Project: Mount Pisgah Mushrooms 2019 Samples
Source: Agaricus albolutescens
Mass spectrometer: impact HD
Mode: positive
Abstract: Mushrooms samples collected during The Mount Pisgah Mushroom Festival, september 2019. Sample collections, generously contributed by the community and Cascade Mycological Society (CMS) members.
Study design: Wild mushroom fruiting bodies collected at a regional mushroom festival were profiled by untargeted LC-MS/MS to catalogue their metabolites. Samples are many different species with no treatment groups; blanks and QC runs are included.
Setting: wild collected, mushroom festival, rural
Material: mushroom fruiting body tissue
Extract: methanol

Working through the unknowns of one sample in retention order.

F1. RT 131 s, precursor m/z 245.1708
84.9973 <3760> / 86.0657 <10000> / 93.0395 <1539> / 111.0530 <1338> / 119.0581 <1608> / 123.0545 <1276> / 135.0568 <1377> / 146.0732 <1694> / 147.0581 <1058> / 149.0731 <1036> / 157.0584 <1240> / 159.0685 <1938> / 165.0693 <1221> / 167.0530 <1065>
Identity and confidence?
Formula: undetermined. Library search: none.

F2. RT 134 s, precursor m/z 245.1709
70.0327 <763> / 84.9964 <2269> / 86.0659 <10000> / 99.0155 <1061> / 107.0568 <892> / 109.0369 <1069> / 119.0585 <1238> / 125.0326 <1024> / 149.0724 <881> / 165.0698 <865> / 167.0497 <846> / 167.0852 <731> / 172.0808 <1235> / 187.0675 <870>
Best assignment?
Formula: undetermined. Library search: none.

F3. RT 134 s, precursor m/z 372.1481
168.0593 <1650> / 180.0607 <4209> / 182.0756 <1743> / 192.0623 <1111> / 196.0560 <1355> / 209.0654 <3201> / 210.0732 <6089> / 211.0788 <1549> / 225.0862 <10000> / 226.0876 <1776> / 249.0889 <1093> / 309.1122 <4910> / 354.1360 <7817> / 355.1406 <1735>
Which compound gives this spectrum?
Mass differences fit H2O to 354.1360. Formula: undetermined. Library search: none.

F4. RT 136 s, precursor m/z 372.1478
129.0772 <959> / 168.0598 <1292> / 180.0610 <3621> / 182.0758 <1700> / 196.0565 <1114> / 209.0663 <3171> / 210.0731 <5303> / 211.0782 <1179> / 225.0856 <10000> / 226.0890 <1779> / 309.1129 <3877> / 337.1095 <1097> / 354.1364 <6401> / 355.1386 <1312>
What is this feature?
Mass differences fit H2O to 354.1364, H2O + NH3 to 337.1095. Formula: undetermined. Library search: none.

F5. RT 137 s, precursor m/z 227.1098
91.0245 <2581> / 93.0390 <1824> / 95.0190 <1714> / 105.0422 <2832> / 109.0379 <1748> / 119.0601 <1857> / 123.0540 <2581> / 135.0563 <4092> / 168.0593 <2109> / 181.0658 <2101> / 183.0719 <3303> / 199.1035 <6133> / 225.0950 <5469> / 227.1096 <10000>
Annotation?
Formula: undetermined. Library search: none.

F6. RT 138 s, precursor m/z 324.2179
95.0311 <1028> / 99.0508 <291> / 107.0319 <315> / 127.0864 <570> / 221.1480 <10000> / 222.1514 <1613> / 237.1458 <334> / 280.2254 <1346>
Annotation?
Best ion formula, uncertain: C18H30NO4+. A better scan would help confirm this. Much of the strong signal is not assigned to this ion.

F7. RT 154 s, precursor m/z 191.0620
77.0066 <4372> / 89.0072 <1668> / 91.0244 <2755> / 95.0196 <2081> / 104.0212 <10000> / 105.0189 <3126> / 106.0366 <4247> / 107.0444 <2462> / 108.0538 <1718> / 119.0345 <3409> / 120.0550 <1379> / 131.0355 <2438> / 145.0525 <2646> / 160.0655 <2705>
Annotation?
Formula: undetermined. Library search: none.

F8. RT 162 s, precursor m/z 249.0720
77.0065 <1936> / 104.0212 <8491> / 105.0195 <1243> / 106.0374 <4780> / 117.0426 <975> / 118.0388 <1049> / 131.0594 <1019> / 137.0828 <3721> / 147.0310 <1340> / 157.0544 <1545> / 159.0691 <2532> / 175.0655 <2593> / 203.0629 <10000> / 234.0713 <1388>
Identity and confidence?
Formula: undetermined. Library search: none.

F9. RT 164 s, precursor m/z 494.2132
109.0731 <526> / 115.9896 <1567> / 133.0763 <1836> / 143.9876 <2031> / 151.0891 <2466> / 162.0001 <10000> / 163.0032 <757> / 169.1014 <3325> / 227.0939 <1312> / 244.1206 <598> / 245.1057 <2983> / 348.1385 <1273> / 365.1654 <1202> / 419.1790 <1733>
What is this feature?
Mass differences fit C2H5NO2 to 419.1790. Fragments with one fitting formula: 169.1014 C13H13+. Formula: undetermined. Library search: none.

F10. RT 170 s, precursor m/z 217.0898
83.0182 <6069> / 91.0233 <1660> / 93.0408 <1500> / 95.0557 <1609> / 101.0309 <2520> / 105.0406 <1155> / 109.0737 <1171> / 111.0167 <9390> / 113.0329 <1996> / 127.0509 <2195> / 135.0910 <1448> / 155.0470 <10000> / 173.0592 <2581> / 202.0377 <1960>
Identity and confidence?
Formula: undetermined. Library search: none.

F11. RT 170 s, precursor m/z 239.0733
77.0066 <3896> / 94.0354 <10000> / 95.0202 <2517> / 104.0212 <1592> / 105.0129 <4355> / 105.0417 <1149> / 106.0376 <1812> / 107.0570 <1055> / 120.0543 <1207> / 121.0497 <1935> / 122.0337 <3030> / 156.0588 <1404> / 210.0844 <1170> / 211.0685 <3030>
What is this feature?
Formula: undetermined. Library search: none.

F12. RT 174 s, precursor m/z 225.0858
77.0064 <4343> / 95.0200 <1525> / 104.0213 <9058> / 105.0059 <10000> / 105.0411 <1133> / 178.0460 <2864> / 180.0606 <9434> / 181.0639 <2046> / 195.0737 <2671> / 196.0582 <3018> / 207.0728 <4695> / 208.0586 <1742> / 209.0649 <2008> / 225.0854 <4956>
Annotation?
Mass differences fit NH3 to 208.0586, CH2O to 195.0737. Formula: undetermined. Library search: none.

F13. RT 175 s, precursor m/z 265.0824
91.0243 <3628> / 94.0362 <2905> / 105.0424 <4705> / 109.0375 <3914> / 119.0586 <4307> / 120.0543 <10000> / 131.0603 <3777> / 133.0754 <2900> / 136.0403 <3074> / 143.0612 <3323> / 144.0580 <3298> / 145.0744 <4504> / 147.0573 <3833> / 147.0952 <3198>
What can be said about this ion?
Mass differences fit C5H7NO3 to 136.0403. Fragments with one fitting formula: 131.0603 C8H7N2+. Formula: undetermined. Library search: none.

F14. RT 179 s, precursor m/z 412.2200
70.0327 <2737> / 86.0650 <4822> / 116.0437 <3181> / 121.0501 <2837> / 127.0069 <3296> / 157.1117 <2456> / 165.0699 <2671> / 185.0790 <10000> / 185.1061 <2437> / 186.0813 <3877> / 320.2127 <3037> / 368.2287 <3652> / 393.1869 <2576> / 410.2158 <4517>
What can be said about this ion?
Mass differences fit CO2 to 368.2287. Formula: undetermined. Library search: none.

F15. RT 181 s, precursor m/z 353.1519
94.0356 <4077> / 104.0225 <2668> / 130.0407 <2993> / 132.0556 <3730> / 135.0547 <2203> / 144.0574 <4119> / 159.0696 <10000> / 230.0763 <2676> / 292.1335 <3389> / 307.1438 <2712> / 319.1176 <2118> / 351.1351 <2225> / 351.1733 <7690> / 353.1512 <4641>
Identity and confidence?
Best ion formula, uncertain: C20H21N2O4+. A better scan would help confirm this.

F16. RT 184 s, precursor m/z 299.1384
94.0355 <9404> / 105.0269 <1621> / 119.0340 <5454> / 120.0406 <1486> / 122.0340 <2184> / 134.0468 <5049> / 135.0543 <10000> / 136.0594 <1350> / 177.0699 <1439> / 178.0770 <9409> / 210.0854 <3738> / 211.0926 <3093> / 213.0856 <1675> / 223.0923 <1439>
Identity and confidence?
Fragments with one fitting formula: 122.0340 C5H4N3O+. Formula: undetermined. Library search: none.

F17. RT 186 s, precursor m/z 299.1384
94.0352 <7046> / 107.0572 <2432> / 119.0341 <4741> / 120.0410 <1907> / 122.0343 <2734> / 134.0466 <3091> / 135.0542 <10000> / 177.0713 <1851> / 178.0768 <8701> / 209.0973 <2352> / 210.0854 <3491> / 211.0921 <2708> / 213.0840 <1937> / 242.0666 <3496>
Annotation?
Fragments with one fitting formula: 122.0343 C5H4N3O+. Formula: undetermined. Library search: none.

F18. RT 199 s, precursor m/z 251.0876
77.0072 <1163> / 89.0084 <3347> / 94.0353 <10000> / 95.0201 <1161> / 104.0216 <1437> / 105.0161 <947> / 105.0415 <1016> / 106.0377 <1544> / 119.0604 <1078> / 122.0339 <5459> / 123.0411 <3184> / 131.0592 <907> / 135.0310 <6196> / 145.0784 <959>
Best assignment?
Formula: undetermined. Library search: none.

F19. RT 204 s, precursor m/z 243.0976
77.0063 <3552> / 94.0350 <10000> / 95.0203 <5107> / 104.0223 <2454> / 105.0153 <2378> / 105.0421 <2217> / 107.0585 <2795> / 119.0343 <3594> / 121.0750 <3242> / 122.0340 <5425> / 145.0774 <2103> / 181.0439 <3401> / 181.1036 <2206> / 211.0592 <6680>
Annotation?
Formula: undetermined. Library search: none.

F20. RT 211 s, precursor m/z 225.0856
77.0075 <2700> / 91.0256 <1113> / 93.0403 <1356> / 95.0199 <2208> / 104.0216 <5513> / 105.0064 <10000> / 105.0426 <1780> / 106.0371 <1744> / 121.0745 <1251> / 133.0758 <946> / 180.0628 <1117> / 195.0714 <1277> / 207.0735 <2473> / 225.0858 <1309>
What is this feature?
Mass differences fit H2O to 207.0735, CH3NO to 180.0628. Formula candidates: C8H14N2NaO4+, score 0.09. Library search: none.

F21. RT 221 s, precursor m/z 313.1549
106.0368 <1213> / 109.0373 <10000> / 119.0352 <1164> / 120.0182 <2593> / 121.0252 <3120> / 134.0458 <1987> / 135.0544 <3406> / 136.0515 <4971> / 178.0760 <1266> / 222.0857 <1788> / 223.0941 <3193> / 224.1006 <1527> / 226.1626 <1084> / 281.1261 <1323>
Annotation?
Formula: undetermined. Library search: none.

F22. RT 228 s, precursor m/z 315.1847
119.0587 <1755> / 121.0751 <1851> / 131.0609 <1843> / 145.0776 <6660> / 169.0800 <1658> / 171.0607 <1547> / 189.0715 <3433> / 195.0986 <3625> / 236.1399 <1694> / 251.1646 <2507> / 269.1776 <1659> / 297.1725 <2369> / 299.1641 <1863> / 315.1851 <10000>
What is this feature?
Mass differences fit H2O to 297.1725, CH2O2 to 269.1776. Formula: undetermined. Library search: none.

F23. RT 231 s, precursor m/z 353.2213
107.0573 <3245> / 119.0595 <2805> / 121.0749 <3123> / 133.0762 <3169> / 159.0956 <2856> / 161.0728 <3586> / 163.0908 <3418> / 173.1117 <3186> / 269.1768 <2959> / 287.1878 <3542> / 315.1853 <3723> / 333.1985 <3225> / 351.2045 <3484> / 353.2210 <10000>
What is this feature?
Best ion formula, uncertain: C20H30N2NaO2+. A better scan would help confirm this.

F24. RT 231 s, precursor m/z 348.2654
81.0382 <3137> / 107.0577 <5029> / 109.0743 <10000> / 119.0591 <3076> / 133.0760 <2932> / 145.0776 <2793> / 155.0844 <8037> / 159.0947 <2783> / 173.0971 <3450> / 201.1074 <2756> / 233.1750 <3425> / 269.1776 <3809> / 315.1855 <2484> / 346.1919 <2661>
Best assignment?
Formula: undetermined. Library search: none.

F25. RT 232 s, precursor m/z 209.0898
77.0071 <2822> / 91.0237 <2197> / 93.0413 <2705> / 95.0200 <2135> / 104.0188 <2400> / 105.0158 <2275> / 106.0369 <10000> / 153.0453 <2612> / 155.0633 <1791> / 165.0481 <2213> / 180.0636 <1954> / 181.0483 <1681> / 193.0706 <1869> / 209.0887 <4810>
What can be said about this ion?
Formula: undetermined. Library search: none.

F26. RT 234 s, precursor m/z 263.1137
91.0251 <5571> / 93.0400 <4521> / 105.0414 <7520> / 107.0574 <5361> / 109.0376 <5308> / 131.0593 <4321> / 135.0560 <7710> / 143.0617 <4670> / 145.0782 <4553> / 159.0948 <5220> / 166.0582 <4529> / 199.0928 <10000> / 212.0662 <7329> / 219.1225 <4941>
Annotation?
Mass differences fit CO2 to 219.1225. Formula: undetermined. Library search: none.

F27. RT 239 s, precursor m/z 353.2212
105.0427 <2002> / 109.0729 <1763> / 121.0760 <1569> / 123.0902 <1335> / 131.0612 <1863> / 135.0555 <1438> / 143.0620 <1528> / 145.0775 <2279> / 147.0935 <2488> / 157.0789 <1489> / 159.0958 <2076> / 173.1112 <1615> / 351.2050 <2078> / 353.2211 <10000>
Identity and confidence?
Best ion formula, uncertain: C20H30N2NaO2+. A better scan would help confirm this.

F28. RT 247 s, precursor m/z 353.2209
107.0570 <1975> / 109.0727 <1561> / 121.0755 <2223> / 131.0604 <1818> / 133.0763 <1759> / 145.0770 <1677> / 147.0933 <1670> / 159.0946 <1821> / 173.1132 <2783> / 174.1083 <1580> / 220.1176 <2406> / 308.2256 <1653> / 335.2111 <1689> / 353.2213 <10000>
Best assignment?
Best ion formula, uncertain: C20H30N2NaO2+. A better scan would help confirm this.

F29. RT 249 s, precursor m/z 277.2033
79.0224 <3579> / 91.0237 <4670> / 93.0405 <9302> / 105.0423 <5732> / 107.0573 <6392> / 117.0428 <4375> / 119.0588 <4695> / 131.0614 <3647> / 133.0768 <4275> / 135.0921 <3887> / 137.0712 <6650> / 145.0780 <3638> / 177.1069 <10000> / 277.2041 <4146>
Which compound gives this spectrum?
Fragments with one fitting formula: 137.0712 C7H9N2O+, 135.0921 C8H11N2+. Formula: undetermined. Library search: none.
